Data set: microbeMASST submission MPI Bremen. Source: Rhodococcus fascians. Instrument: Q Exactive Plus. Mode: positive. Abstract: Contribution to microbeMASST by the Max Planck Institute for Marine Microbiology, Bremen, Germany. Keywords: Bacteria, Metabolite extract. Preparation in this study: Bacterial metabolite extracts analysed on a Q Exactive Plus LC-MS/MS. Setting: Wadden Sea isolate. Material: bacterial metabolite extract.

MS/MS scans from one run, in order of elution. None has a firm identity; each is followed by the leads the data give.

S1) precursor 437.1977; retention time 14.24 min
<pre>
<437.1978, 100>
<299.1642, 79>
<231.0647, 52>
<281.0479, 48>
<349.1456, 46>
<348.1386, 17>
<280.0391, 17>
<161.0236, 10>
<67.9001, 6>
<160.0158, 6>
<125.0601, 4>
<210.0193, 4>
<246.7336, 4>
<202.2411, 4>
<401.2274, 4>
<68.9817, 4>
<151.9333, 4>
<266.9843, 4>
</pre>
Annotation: Low-mass fragments fit 125.0601 C7H9O2+. Ranked ion formulas (unconfirmed): C23H33O6S+ 0.20. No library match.

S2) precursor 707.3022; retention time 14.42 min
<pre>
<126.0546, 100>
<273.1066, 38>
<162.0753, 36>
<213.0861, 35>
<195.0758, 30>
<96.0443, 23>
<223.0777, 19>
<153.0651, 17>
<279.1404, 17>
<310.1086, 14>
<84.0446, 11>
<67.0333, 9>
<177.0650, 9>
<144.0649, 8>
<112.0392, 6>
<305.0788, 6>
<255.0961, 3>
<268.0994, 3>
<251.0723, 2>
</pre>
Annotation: Low-mass fragments fit 144.0649 C6H10NO3+, 126.0546 C6H8NO2+, 112.0392 C5H6NO2+, 96.0443 C5H6NO+, 84.0446 C4H6NO+. No formula scored well. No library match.

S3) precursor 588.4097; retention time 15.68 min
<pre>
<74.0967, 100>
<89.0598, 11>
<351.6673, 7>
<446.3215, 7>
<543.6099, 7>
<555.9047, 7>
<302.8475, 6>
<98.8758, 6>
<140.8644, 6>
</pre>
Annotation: Low-mass fragments fit 89.0598 C4H9O2+, 74.0967 C4H12N+. No formula scored well. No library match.

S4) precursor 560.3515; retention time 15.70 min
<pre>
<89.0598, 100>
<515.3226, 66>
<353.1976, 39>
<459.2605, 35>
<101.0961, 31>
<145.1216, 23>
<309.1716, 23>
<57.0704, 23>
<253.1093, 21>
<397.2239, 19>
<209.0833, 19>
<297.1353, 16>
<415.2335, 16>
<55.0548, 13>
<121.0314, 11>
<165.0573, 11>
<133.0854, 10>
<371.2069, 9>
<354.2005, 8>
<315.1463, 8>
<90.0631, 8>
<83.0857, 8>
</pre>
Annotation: Low-mass fragments fit 101.0961 C6H13O+, 89.0598 C4H9O2+, 83.0857 C6H11+, 57.0704 C4H9+, 55.0548 C4H7+. No formula scored well. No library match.

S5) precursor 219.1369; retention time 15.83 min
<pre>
<219.1371, 100> "C14H19O2+ (precursor)"
<201.1265, 71> "C14H17O+"
<173.1318, 43> "C13H17+"
<177.1267, 14> "C12H17O+"
<186.1027, 7>
<175.1109, 5> "C12H15O+"
<159.1164, 3>
<189.1263, 2>
<149.1313, 2>
</pre>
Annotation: [M+H]+ of C14H18O2; best candidate, uncertain: Pterosin B, Cc1cc2c(c(C)c1CCO)C(=O)C(C)C2. Estimated probability 0.52.
Structure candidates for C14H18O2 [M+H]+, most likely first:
- Pterosin B, Cc1cc2c(c(C)c1CCO)C(=O)C(C)C2, p=0.52
- other, p=0.48

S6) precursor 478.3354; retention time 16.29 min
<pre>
<316.2833, 100> "C18H38NO3+"
<60.0449, 27> "C2H6NO+"
<298.2724, 25> "C18H36NO2+"
<280.2620, 18> "C18H34NO+"
<478.3356, 7> "C24H48NO8+ (precursor)"
<358.2976, 2>
</pre>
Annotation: Tentatively the lipid HexCer 18:0;O2 (C24H47NO8, [M+H]+). Estimated probability 0.61.

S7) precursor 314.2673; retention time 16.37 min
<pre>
<74.0967, 100> "C4H12N+"
<60.0449, 29> "C2H6NO+"
<314.2676, 8> "C18H36NO3+ (precursor)"
<90.0556, 6> "C3H8NO2+"
</pre>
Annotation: Ion C18H36NO3+, likely [M+H]+ of C18H35NO3; structure open. Estimated probability 0.78.

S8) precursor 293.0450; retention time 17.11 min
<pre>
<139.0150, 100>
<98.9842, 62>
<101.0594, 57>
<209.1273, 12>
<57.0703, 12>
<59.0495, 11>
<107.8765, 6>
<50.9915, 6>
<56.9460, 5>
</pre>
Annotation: Low-mass fragments fit 101.0594 C5H9O2+, 59.0495 C3H7O+, 57.0703 C4H9+. Ranked ion formulas (unconfirmed): C8H14NaO10+ 0.29. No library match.

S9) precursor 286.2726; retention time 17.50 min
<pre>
<286.2730, 100> "C17H36NO2+ (precursor)"
<104.0705, 39> "C4H10NO2+"
<100.0754, 17> "C5H10NO+"
<71.0859, 13> "C5H11+"
<57.0704, 11> "C4H9+"
<85.1012, 9> "C6H13+"
<56.0500, 8> "C3H6N+"
<58.0658, 3> "C3H8N+"
<67.9049, 3>
<235.8949, 3>
<86.0602, 2> "C4H8NO+"
<63.8915, 2>
<56.0049, 2>
</pre>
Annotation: Ion C17H36NO2+, likely [M+H]+ of C17H35NO2; structure open. Estimated probability 0.74.
Structure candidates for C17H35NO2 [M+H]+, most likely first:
- 4-oxido-4-tridecylmorpholin-4-ium, CCCCCCCCCCCCC[N+]1([O-])CCOCC1, p=0.10
- other, p=0.90

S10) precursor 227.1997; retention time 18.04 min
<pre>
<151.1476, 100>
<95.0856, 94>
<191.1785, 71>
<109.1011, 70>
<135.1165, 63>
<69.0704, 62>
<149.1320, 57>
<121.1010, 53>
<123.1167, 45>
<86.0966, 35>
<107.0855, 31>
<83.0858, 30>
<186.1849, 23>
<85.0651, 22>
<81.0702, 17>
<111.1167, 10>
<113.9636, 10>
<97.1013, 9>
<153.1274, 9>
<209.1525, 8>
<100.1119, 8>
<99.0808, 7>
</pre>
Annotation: Mass differences fit 2 H2O to 191.1785. Low-mass fragments fit 153.1274 C10H17O+, 151.1476 C11H19+, 111.1167 C8H15+, 109.1011 C8H13+, 99.0808 C6H11O+, 97.1013 C7H13+, 95.0856 C7H11+, 85.0651 C5H9O+, 83.0858 C6H11+, 81.0702 C6H9+, 69.0704 C5H9+. No formula scored well. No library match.

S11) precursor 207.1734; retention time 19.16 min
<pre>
<207.1734, 100> "C14H23O+ (precursor)"
<115.9640, 22>
<111.1166, 20> "C8H15+"
<189.1625, 15> "C14H21+"
<89.0597, 9>
<69.0701, 9> "C5H9+"
<119.0854, 4> "C9H11+"
<147.1158, 3> "C11H15+"
<123.1162, 3>
<149.1313, 3> "C11H17+"
<73.0648, 3> "C4H9O+"
<133.1002, 3> "C10H13+"
<165.9907, 3>
<85.0647, 3> "C5H9O+"
<151.1111, 2> "C10H15O+"
<184.0012, 2>
<67.8960, 2>
<179.0919, 2>
<95.0855, 2> "C7H11+"
<123.0804, 2> "C8H11O+"
<133.9739, 2>
</pre>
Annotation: The ion is C14H23O+. Estimated probability 1.00.

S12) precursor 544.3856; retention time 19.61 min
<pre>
<277.1817, 100>
<527.3581, 60> "C26H55O8S+"
<89.0598, 38> "C4H9O2+"
<321.2086, 31>
<57.0704, 30> "C4H9+"
<121.0317, 26> "C4H9O2S+"
<165.0576, 24> "C6H13O3S+"
<71.0859, 23> "C5H11+"
<93.0004, 10> "C2H5O2S+"
<471.2970, 10> "C22H47O8S+"
<101.0964, 10> "C6H13O+"
<145.1214, 9> "C8H17O2+"
<339.2191, 9> "C16H35O5S+"
<365.2325, 7>
<227.0925, 6>
<246.0204, 6>
<510.0649, 6>
<76.0275, 5>
</pre>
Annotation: Ion C26H58NO8S+, likely [M+NH4]+ of C26H54O8S; structure open. Estimated probability 0.81.
Structure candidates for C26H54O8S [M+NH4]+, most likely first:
- CCCCCCCCCCCCS(=O)(=O)OCCOCCOCCOCCOCCOCCCC (in silico), p=0.08
- CCCCCCCCCCS(=O)(=O)CCOCCOCCOCCOCCOCCOCCCC (in silico), p=0.07
- other, p=0.85

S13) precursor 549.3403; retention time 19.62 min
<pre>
<95.0855, 100> "C7H11+"
<57.0704, 87> "C4H9+"
<81.0701, 85> "C6H9+"
<343.2070, 85>
<549.3398, 79> "C26H54NaO8S+ (precursor)"
<83.0858, 70> "C6H11+"
<393.1896, 63> "C16H34NaO7S+"
<71.0859, 63> "C5H11+"
<69.0702, 58> "C5H9+"
<109.1009, 54> "C8H13+"
<97.1011, 43> "C7H13+"
<85.1013, 41> "C6H13+"
<67.0546, 39> "C5H7+"
<121.1006, 37> "C9H13+"
<135.1162, 31> "C10H15+"
<392.1838, 27>
<123.1163, 26>
<55.0547, 23> "C4H7+"
<111.1164, 17> "C8H15+"
<93.0699, 16> "C7H9+"
<137.1320, 15> "C10H17+"
<149.1319, 13> "C11H17+"
</pre>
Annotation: Ion C26H54NaO8S+, likely [M+Na]+ of C26H54O8S; structure open. Another ion of the same compound would help confirm this. Estimated probability 0.75.

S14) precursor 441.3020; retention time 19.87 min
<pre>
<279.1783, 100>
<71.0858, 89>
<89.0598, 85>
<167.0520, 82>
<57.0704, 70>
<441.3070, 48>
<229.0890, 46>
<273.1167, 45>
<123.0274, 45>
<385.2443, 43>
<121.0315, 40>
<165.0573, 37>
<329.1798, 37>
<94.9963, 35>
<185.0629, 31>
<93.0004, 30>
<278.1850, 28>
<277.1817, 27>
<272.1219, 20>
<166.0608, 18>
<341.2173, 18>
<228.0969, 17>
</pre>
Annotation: Low-mass fragments fit 89.0598 C4H9O2+, 71.0858 C5H11+, 57.0704 C4H9+. No formula scored well. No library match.

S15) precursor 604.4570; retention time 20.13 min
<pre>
<89.0598, 100>
<57.0704, 56> "C4H9+"
<133.0854, 44>
<121.0645, 19> "C8H9O+"
<233.1888, 19> "C16H25O+"
<234.1925, 18>
<278.2183, 18>
<334.2396, 18> "C17H36NO3S+"
<277.2149, 15> "C18H29O2+"
<87.0442, 15> "C4H7O2+"
<90.0631, 13>
<165.0903, 12> "C10H13O2+"
<253.2150, 11> "C16H29O2+"
<134.0887, 10>
<147.0797, 9> "C10H11O+"
<58.0738, 8>
<95.0855, 7> "C7H11+"
<122.0678, 7>
<177.1118, 6>
<166.0938, 6>
<124.0061, 5> "C2H6NO3S+"
<97.1012, 5> "C7H13+"
</pre>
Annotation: Ion C33H66NO6S+, likely [M+H]+ of C33H65NO6S; structure open. A better scan would help confirm this. Estimated probability 0.83.
Structure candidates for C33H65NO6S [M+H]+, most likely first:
- CC(C)CCCCCCCCCC=CC(O)C(CS(=O)(=O)O)NC(=O)C(O)CCCCCCCCCCCC(C)C (in silico), p=0.17
- CCCCCCCCCCCCC=CC(O)C(CS(=O)(=O)O)NC(=O)C(O)CCCCCCCCCCCCCC, p=0.06
- other, p=0.77

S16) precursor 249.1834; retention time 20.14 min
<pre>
<249.1837, 100> "C16H25O2+ (precursor)"
<193.1216, 45> "C12H17O2+"
<59.0497, 10> "C3H7O+"
<57.0702, 10> "C4H9+"
<89.0418, 7>
<161.0951, 3> "C11H13O+"
<89.0599, 2>
<123.1161, 2>
</pre>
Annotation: [M+H]+ of C16H24O2; best candidate, uncertain: 3',5'-Bis(tert-butyl)-4'-hydroxyacetophenone, CC(=O)c1cc(C(C)(C)C)c(O)c(C(C)(C)C)c1. Estimated probability 0.57.
Structure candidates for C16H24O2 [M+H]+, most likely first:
- 3',5'-Bis(tert-butyl)-4'-hydroxyacetophenone, CC(=O)c1cc(C(C)(C)C)c(O)c(C(C)(C)C)c1, p=0.57
- 4-tert-butyl-2,2,6,7-tetramethyl-3H-1-benzofuran-5-ol, Cc1c(C)c2c(c(C(C)(C)C)c1O)CC(C)(C)O2, p=0.09
- other, p=0.34

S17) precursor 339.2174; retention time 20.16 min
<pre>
<227.0938, 100> "C8H19O5S+"
<165.0572, 48> "C6H13O3S+"
<93.0006, 21> "C2H5O2S+"
<339.2194, 20> "C16H35O5S+ (precursor)"
<121.0314, 19> "C4H9O2S+"
<71.0859, 17> "C5H11+"
<57.0705, 13> "C4H9+"
<183.0682, 12> "C6H15O4S+"
<89.0598, 10> "C4H9O2+"
<139.0418, 9> "C4H11O3S+"
<277.1820, 7> "C14H29O3S+"
<83.0856, 4>
<69.0702, 3>
<133.0858, 3>
<209.0840, 3>
<162.9895, 3>
<81.0701, 3>
<135.1168, 3>
<220.0612, 2>
<110.8569, 2>
</pre>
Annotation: Ion C16H35O5S+, likely [M+H]+ of C16H34O5S; structure open. Estimated probability 0.72.

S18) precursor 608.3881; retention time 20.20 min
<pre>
<467.3672, 100>
<109.1010, 52> "C8H13+"
<173.1166, 25> "C9H17O3+"
<57.0704, 18> "C4H9+"
<89.0597, 18> "C4H9O2+"
<67.0546, 16> "C5H7+"
<95.0855, 16> "C7H11+"
<155.1056, 15> "C9H15O2+"
<133.0855, 14> "C6H13O3+"
<71.0859, 13> "C5H11+"
<81.0701, 12> "C6H9+"
<184.0726, 12> "C5H15NO4P+"
<83.0858, 11> "C6H11+"
<97.1014, 9> "C7H13+"
<87.0442, 9> "C4H7O2+"
<239.2349, 8>
<313.2733, 8> "C19H37O3+"
<85.1014, 4> "C6H13+"
<123.1164, 4>
<198.1482, 4> "C11H20NO2+"
<180.1375, 4>
<229.1422, 4>
</pre>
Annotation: The ion is C30H59NO9P+. Estimated probability 0.99.

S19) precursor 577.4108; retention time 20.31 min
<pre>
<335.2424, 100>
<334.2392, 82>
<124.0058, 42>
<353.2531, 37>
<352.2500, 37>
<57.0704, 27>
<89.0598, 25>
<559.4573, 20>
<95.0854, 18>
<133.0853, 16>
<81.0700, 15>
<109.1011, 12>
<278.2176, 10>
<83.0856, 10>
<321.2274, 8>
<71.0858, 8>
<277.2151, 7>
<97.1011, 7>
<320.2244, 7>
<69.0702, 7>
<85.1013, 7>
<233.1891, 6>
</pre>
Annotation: Ion C30H58NO9+, likely [M+NH4]+ of C30H54O9; structure open. The selected precursor is its M+1 isotope peak. Estimated probability 0.79.

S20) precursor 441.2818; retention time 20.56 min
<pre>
<103.0388, 100> "C4H7O3+"
<87.0441, 66> "C4H7O2+"
<57.0704, 59> "C4H9+"
<121.0644, 42> "C8H9O+"
<135.0799, 35> "C9H11O+"
<165.0905, 34> "C10H13O2+"
<89.0598, 32>
<67.0500, 28>
<121.0281, 27> "C7H5O2+"
<197.1164, 27> "C11H17O3+"
<149.0954, 25> "C10H13O+"
<409.1021, 22>
<179.1065, 14> "C11H15O2+"
<177.0906, 9> "C11H13O2+"
<71.0856, 8> "C5H11+"
<159.0791, 7>
<109.0644, 7> "C7H9O+"
<131.0701, 7> "C6H11O3+"
<233.1888, 7> "C16H25O+"
<95.0857, 6> "C7H11+"
<147.0644, 6> "C6H11O4+"
<161.0972, 6>
</pre>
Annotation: Tentatively CCCCCCCCc1ccc(OCCOCCOCCOCCOCC(=O)O)cc1 or a related isomer (C24H40O7, [M+H]+). Estimated probability 0.51.
Structure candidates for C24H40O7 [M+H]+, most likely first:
- CCCCCCCCc1ccc(OCCOCCOCCOCCOCC(=O)O)cc1, p=0.29
- CCCCCC(C)(C)c1ccc(OCCOCCOCCOCCOCC(=O)O)cc1, p=0.04
- CC(C)(C)CC(C)(C)c1ccc(OCCOCCOCCOCCOCC(=O)O)cc1 (in silico), p=0.03
- other, p=0.64

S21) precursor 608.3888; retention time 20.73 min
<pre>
<467.3680, 100>
<109.1010, 44> "C8H13+"
<173.1165, 20> "C9H17O3+"
<95.0856, 16> "C7H11+"
<67.0544, 15> "C5H7+"
<57.0703, 14> "C4H9+"
<155.1060, 13> "C9H15O2+"
<184.0721, 12> "C5H15NO4P+"
<71.0858, 12> "C5H11+"
<83.0857, 11> "C6H11+"
<239.2353, 9>
<85.1013, 9> "C6H13+"
<81.0700, 8> "C6H9+"
<97.1012, 7> "C7H13+"
<198.1480, 6> "C11H20NO2+"
<123.1166, 6>
<496.2653, 5> "C22H43NO9P+"
<313.2714, 5>
<69.0703, 5> "C5H9+"
<180.1376, 5> "C11H18NO+"
<229.1426, 5> "C12H21O4+"
<352.1509, 3>
</pre>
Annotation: The ion is C30H59NO9P+. Estimated probability 0.99.

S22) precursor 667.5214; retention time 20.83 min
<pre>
<145.0602, 100> "C5H9N2O3+"
<280.2622, 87> "C18H34NO+"
<106.0496, 71> "C3H8NO3+"
<395.2871, 43>
<308.2574, 42> "C19H34NO2+"
<251.2361, 36> "C17H31O+"
<233.2257, 29> "C17H29+"
<326.2666, 23>
<413.2994, 21> "C22H41N2O5+"
<60.0448, 19> "C2H6NO+"
<135.1163, 19> "C10H15+"
<97.1011, 18> "C7H13+"
<95.0855, 17> "C7H11+"
<111.1169, 7> "C8H15+"
<163.0707, 6> "C5H11N2O4+"
<237.2208, 6> "C16H29O+"
<266.2457, 6>
<298.2760, 6>
<121.1008, 6> "C9H13+"
<83.0856, 6> "C6H11+"
<69.0701, 6> "C5H9+"
<109.1009, 6> "C8H13+"
</pre>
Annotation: Ion C38H71N2O7+, likely [M+H]+ of C38H70N2O7; structure open. Estimated probability 0.99.
Structure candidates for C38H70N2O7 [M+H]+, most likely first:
- CCCCCCC=CCCCCCCCC(=O)OC(CCCCCCCC)CCCCCCCC(=O)NCC(=O)NC(CO)C(=O)O, p=0.11
- CC(C)CCCCCCCCC=CCCC(=O)OC(CCCCCCCCCCCC(C)C)CC(=O)NCC(=O)NC(CO)C(=O)O (in silico), p=0.03
- other, p=0.86
